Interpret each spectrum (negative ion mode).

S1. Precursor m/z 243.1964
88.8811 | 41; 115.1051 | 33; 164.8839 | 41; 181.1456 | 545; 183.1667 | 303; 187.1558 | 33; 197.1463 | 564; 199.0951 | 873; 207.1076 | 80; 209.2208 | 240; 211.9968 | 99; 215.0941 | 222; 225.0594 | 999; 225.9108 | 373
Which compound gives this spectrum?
Best ion formula, uncertain: C14H27O3-. Some main peaks are unassigned, so the spectrum may be mixed. Elutes at 88.0 min. CE 35.

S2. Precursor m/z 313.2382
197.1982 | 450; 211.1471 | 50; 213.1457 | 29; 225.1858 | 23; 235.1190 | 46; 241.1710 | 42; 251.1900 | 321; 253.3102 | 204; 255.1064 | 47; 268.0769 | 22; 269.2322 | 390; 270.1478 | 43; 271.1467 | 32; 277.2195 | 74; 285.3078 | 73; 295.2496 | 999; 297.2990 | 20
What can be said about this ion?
Best ion formula, uncertain: C18H33O4-. Some main peaks are unassigned, so the spectrum may be mixed. Elutes at 88.1 min. CE 35.

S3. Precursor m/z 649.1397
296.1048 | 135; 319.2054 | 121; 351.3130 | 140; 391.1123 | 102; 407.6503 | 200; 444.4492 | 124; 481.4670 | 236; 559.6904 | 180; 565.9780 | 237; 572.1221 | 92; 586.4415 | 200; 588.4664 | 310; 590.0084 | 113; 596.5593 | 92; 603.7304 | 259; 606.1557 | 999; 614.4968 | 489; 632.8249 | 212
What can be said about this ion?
Best ion formula, uncertain: C29H29O17-. Some main peaks are unassigned, so the spectrum may be mixed. Elutes at 88.1 min. CE 35.

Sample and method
Listed for the study as a whole: Petroselinum crispum, blank sample
MS platform: LTQ-FT (Thermo Fisher Scientific)
This injection: cultivar: Paramount; organism: Petroselinum crispum; tissue: shoot
Study: LC-MS analysis of parsley
Accession: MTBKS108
